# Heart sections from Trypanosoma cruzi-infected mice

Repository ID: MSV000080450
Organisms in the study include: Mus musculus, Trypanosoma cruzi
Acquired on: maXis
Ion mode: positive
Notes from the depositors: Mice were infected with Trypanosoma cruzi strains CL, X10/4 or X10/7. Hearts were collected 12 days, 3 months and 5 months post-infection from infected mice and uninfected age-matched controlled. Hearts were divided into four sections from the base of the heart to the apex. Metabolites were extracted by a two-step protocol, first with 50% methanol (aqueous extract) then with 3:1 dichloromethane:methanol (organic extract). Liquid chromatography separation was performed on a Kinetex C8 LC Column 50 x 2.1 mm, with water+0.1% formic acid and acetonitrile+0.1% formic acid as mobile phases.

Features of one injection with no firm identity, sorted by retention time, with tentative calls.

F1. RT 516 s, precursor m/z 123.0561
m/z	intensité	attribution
78.0364	7
79.0565	10
80.0494	45	C5H6N+ (loss of HNCO)
83.0598	43
96.0477	19
97.0458	6
105.0674	10
107.0517	9
107.0730	8
123.0552	100	C6H7N2O+ (precursor)
Result: [M+H]+ of C6H6N2O, probably Nicotinamide, NC(=O)c1cccnc1. Class: Pyridines and derivatives. This scan alone may not settle the call. Estimated probability 0.82.
Possible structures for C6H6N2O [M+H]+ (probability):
  Nicotinamide, NC(=O)c1cccnc1: 82%
  Isonicotinamide, NC(=O)c1ccncc1: 5%
  none of these: 13%

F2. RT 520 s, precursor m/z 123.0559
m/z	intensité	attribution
78.0310	8
80.0501	61	C5H6N+ (loss of HNCO)
83.0617	32
84.0496	12
84.0649	10
94.0628	4
96.0462	29	C5H6NO+ (loss of HCN)
123.0556	100	C6H7N2O+ (precursor)
Result: [M+H]+ of C6H6N2O, probably Nicotinamide, NC(=O)c1cccnc1. Class: Pyridines and derivatives. Estimated probability 0.83.
Possible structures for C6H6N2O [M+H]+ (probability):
  Nicotinamide, NC(=O)c1cccnc1: 83%
  none of these: 17%

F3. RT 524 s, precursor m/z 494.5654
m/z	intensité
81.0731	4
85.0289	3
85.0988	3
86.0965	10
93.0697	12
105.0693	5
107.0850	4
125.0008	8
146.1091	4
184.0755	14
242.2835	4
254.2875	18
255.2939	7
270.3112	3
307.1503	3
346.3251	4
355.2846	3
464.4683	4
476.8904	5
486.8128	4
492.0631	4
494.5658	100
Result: Low-mass fragments fit 86.0965 C5H12N+, 85.0289 C4H5O2+. No formula scored well. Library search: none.

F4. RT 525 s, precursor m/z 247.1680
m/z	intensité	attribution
81.0702	5	C6H9+ (loss of C6H10N6)
83.0605	11	C4H7N2+ (loss of C8H12N4)
85.0525	7
107.0610	18	C6H7N2+ (loss of C6H12N4)
123.9222	5
124.0874	100	C6H10N3+ (loss of C6H9N3)
125.0887	14
127.0727	4
145.0818	4
148.0886	3
149.0854	7
150.1324	4
159.0685	4
163.1186	3
165.0879	4	C6H9N6+ (loss of C6H10)
165.1074	3
187.0968	4
193.1303	3
206.1375	2
Result: Tentative composition C12H19N6+. Estimated probability 0.74.

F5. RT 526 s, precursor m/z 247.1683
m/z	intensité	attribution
79.0549	8	C6H7+ (loss of C6H12N6)
80.0521	3
83.0605	18	C4H7N2+ (loss of C8H12N4)
84.0796	6	C5H10N+ (loss of C7H9N5)
85.0492	6
106.0865	3
107.0623	7
114.0935	3
123.8871	2
124.0878	100	C6H10N3+ (loss of C6H9N3)
125.0882	6
127.0749	33
128.0763	7
148.0889	21
153.0945	3
154.0899	4
162.1606	3
186.1184	3
189.1154	11	C10H13N4+ (loss of C2H6N2)
193.1273	4
194.1311	3
220.0820	3
Result: Composition C12H19N6+; not identified further. This scan alone may not settle the call. Estimated probability 0.93.

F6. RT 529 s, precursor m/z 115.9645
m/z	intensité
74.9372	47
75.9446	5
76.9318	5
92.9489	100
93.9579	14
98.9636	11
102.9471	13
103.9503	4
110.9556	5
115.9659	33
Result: Reads as inorganic or metal-containing ion. Estimated probability 0.80.

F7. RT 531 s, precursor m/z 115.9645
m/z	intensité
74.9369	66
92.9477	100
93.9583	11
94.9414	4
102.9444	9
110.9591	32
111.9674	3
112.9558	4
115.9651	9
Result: Reads as inorganic or metal-containing ion. Estimated probability 0.80.

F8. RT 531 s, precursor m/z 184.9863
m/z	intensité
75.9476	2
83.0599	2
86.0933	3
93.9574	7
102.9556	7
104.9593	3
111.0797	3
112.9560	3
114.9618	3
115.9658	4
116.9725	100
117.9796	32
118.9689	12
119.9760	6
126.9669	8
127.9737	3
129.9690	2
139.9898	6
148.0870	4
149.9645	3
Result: Reads as inorganic or metal-containing ion. Estimated probability 0.80.

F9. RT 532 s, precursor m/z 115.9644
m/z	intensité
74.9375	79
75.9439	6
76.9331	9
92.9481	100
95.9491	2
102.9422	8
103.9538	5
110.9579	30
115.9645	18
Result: Reads as inorganic or metal-containing ion. Estimated probability 0.80.

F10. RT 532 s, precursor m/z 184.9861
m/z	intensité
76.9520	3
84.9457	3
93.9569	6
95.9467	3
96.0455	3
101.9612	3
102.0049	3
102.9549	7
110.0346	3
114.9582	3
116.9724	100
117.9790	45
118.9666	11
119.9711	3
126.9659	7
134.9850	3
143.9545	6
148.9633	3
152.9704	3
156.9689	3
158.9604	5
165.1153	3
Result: Reads as inorganic or metal-containing ion. Estimated probability 0.80.

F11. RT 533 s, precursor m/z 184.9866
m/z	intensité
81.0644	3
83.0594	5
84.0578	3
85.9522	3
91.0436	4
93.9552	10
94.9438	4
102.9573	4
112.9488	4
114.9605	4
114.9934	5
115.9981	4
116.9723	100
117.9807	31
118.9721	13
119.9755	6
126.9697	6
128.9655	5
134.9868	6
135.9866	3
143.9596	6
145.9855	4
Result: Reads as inorganic or metal-containing ion. This scan alone may not settle the call. Estimated probability 0.76.

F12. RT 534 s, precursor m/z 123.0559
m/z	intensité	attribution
78.0332	24	C5H4N+ (loss of CH3NO)
80.0510	83	C5H6N+ (loss of HNCO)
80.9310	9
96.0277	12
96.0454	10	C5H6NO+ (loss of HCN)
101.9485	16
105.0465	7	C6H5N2+ (loss of H2O)
106.0310	8
116.9594	10
116.9727	11
123.0558	100	C6H7N2O+ (precursor)
Result: [M+H]+ of C6H6N2O, probably Nicotinamide, NC(=O)c1cccnc1. Class: Pyridines and derivatives. Estimated probability 0.86.
Possible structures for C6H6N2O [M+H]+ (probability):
  Nicotinamide, NC(=O)c1cccnc1: 86%
  none of these: 14%

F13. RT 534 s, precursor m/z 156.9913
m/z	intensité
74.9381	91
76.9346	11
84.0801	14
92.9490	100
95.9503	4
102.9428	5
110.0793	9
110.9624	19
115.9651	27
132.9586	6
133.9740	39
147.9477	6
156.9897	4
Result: Reads as inorganic or metal-containing ion. Estimated probability 0.80.

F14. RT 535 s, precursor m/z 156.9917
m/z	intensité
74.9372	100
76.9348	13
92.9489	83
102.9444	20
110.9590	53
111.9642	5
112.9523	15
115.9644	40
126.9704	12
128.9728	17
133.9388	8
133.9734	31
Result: Reads as inorganic or metal-containing ion. Estimated probability 0.80.

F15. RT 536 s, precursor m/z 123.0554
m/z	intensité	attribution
74.9364	9
78.0332	24	C5H4N+ (loss of CH3NO)
80.0488	50	C5H6N+ (loss of HNCO)
83.0621	8
92.9461	4
96.0446	28	C5H6NO+ (loss of HCN)
99.0063	9
102.9438	4
106.0233	8
120.9635	5
123.0542	100	C6H7N2O+ (precursor)
Result: [M+H]+ of C6H6N2O, probably Nicotinamide, NC(=O)c1cccnc1. Class: Pyridines and derivatives. Estimated probability 0.86.
Possible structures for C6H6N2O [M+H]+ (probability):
  Nicotinamide, NC(=O)c1cccnc1: 86%
  none of these: 14%

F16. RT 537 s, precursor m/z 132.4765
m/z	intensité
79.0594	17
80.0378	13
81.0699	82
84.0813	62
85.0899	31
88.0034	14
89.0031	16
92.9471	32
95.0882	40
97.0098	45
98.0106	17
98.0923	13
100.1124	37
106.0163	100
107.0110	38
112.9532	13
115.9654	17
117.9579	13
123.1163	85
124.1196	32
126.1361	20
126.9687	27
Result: No formula scored well. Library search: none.

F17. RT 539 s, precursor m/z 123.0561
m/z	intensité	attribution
74.9405	8
79.0573	9
80.0498	100	C5H6N+ (loss of HNCO)
83.0473	5
96.0466	18
98.9518	7
105.0465	11	C6H5N2+ (loss of H2O)
106.0666	9
117.9570	6
120.0095	3
123.0571	98	C6H7N2O+ (precursor)
Result: [M+H]+ of C6H6N2O, probably Nicotinamide, NC(=O)c1cccnc1. Class: Pyridines and derivatives. This scan alone may not settle the call. Estimated probability 0.89.
Possible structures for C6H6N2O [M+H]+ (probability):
  Nicotinamide, NC(=O)c1cccnc1: 89%
  none of these: 11%

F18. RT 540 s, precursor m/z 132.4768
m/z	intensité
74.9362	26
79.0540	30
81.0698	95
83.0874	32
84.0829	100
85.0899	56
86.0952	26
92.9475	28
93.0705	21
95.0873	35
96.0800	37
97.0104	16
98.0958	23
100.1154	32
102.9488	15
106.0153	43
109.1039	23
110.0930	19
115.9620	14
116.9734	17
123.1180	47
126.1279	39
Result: No formula scored well. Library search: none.

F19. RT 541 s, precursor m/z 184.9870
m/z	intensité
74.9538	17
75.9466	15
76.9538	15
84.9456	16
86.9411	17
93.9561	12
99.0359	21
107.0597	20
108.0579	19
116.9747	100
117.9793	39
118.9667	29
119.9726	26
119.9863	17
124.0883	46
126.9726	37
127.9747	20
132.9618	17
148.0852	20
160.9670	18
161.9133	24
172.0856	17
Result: Reads as inorganic or metal-containing ion. This scan alone may not settle the call. Estimated probability 0.78.

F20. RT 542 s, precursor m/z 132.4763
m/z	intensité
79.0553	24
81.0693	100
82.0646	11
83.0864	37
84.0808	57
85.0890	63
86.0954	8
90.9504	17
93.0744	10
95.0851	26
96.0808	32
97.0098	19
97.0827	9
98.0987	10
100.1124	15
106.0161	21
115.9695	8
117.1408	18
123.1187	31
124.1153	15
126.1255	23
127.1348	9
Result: No formula scored well. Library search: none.

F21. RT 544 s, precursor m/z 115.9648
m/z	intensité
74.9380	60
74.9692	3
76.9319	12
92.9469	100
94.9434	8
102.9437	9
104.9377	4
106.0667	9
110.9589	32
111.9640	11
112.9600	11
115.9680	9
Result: Reads as inorganic or metal-containing ion. Estimated probability 0.80.

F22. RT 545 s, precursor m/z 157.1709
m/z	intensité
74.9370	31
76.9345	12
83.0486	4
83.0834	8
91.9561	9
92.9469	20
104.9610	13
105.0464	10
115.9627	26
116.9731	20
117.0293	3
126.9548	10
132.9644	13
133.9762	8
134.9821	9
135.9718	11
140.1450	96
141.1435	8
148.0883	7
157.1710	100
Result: Losses from the precursor: NH3 to 140.1450. Low-mass fragments fit 140.1450 C9H18N+. No formula scored well. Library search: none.
